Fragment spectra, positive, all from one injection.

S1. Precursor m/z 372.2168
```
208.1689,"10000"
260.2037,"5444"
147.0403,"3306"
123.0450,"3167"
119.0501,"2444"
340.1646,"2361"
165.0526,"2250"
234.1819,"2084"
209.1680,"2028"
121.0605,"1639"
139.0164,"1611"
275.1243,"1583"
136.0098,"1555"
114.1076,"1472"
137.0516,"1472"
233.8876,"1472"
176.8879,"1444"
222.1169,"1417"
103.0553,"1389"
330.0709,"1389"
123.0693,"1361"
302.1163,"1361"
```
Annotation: Best ion formula, uncertain: C22H30NO4+. Some main peaks are unassigned, so the spectrum may be mixed. Retention 4.9 min.

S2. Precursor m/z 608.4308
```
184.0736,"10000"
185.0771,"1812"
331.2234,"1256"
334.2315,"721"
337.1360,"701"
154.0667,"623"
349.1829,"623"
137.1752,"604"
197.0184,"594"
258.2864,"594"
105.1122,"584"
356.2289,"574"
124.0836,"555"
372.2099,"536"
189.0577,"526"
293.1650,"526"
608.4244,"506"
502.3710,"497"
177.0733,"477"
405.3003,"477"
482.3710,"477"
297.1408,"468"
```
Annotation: A weak lead: PC 23:0, C31H62NO8P, [M+H]+. Retention 7.3 min.
Peaks: 154.0667 C11H8N+; 331.2234 C21H31O3+; 608.4244 C31H63NO8P+ (precursor)

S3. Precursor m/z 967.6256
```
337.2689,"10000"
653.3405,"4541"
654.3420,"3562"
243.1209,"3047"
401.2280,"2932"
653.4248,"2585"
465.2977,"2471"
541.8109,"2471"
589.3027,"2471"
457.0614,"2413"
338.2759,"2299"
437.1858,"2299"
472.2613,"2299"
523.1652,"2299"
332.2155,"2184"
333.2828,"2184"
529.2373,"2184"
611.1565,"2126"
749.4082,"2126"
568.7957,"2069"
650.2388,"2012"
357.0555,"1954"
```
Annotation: A weak lead: PI 44:6, C53H91O13P, [M+H]+. Retention 7.9 min.
Peaks: 243.1209 C12H19O5+; 653.3405 C34H54O10P+

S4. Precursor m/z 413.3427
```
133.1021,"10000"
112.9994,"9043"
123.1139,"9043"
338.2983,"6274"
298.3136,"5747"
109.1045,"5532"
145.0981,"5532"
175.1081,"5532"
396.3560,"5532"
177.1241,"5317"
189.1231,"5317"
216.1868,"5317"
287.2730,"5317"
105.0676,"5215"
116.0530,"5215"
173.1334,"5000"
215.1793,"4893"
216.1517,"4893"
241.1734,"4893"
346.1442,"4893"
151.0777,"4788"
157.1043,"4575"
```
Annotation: Best ion formula, uncertain: C28H45O2+. Some main peaks are unassigned, so the spectrum may be mixed. Retention 8.7 min.

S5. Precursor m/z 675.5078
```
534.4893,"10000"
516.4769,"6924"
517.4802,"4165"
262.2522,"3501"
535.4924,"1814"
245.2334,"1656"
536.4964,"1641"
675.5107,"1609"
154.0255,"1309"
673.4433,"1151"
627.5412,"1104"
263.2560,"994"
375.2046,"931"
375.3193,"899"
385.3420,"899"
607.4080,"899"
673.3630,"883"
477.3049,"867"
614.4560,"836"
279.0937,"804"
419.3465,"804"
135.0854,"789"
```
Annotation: C36H72N2O7P+; most likely C36H71N2O7P as [M+H]+. No structure assigned. Likely class: Organic phosphoric acids and derivatives. Retention 9.1 min.
Peaks: 154.0255 C3H9NO4P+; 262.2522 C18H32N+; 375.2046 C17H32N2O5P+; 375.3193 C20H43N2O4+; 385.3420 C22H45N2O3+; 477.3049 C23H46N2O6P+; 516.4769 C34H62NO2+; 534.4893 C34H64NO3+; 614.4560 C34H65NO6P+ (C2H7NO lost); 675.5107 C36H72N2O7P+ (precursor)

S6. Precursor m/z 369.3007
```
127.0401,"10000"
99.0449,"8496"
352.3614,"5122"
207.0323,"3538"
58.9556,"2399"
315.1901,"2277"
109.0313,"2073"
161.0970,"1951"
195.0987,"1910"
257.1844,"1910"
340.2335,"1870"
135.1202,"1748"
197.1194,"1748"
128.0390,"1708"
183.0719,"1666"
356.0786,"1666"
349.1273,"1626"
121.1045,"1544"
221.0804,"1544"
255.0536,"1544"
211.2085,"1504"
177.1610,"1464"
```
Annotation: Best ion formula, uncertain: C22H41O4+. Some main peaks are unassigned, so the spectrum may be mixed. Retention 9.3 min.

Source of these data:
Listed for the study as a whole: Acropora, Porites
Instrument: maXis
Run details: extract: 70% methanol; transect sample: B; material: coral or algae tissue disc; method: maXis qTOF positive mode; setting: Malden island
Data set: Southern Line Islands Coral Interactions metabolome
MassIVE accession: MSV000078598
